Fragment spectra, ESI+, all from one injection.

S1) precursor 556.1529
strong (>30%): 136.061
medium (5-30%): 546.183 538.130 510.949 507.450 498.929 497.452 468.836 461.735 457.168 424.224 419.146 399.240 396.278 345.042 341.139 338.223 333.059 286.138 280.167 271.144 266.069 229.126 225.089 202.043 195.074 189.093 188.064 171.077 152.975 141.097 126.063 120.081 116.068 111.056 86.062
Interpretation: Best ion formula, uncertain: C20H27N7O10P+. This scan alone may not settle the call. Retention 2.7 min.

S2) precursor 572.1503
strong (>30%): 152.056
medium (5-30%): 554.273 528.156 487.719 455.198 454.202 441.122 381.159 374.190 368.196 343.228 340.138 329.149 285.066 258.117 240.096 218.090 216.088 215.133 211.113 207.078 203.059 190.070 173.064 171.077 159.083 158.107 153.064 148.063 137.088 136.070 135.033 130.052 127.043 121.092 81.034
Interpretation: Best ion formula, uncertain: C20H27N7O11P+. Retention 2.7 min.
Ranked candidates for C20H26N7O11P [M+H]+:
- Cc1cn(C2CC(OP(=O)(O)OCC3OC(n4cnc5c(=O)[nH]c(N)nc54)CC3O)C(CO)O2)c(=O)[nH]c1=O: 0.20
- Cc1cn(C2CC(CO)C(OP(=O)(O)OCC3OC(n4cnc5c(=O)[nH]c(N)nc54)CC3O)O2)c(=O)[nH]c1=O: 0.08
- Cc1cn(C2CC(O)C(COP(=O)(O)OC3CC(n4cnc5c(=O)[nH]c(N)nc54)OC3CO)O2)c(=O)[nH]c1=O: 0.06
- Cc1c2n(c(=O)[nH]c1=O)COC(CO)(COP(=O)(O)OC1CC(n3cnc4c(=O)[nH]c(N)nc43)OC1CO)C2: 0.05
- something else: 0.61
Peaks:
- 528.156: C19H27N7O9P+ loss of CO2
- 203.059: C7H12N2O3P+
- 81.034: C5H5O+

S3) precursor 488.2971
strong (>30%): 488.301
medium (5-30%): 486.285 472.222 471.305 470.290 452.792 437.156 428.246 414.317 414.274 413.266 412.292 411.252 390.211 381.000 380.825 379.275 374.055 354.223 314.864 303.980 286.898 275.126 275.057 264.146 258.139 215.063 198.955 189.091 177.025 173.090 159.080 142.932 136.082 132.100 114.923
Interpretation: Best ion formula, uncertain: C26H43NNaO6+. This scan alone may not settle the call. Retention 4.7 min.

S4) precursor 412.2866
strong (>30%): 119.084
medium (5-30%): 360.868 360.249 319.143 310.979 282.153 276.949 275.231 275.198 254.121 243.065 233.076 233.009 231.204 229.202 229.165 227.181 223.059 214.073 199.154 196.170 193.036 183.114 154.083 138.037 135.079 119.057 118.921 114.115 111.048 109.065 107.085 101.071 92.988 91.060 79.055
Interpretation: Best ion formula, uncertain: C26H38NO3+. Possibly formed in the source. Much of the strong signal is not assigned to this ion. Retention 4.9 min.

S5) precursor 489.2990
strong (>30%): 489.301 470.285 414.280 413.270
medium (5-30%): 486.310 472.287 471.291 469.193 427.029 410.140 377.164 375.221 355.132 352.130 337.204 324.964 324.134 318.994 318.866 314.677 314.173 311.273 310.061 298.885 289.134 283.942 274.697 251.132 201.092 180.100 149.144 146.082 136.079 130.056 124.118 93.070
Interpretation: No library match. No formula scored well. By mass alone: 146.082 C6H12NO3+, 93.070 C7H9+. Retention 5.0 min.

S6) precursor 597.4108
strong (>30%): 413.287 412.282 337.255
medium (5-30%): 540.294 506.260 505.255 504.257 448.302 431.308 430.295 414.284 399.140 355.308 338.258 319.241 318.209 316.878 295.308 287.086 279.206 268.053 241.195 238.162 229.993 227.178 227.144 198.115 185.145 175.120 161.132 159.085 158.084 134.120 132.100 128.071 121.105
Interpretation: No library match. No formula scored well. By mass alone: 161.132 C12H17+, 128.071 C6H10NO2+. Retention 5.1 min.

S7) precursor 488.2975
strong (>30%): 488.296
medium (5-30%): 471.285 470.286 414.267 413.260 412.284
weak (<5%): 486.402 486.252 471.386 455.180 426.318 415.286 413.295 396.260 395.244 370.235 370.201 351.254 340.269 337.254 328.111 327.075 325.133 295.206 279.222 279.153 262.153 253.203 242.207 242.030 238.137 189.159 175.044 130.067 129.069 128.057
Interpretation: The ion is C26H43NNaO6+. This scan alone may not settle the call. Retention 5.1 min.

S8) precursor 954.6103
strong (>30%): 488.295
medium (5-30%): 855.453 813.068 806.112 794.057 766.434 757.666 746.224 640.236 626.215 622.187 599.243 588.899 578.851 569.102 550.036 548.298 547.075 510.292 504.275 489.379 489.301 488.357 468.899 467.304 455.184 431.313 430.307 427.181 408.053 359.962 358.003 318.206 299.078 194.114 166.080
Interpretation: Best ion formula, uncertain: C52H86N2NaO12+. What was isolated is the M+1 isotope of that ion. Retention 5.1 min.

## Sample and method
Organism listed for the study: Pseudomonas aeruginosa group
MS platform: maXis
Study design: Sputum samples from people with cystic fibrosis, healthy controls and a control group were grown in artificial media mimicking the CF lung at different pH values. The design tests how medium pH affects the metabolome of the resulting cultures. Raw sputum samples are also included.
Health: cystic fibrosis
Setting: pH 6.5
Material: sputum culture in artificial CF medium
Data set: WinCF pH Experiments
Tags: cystic fibrosis
MassIVE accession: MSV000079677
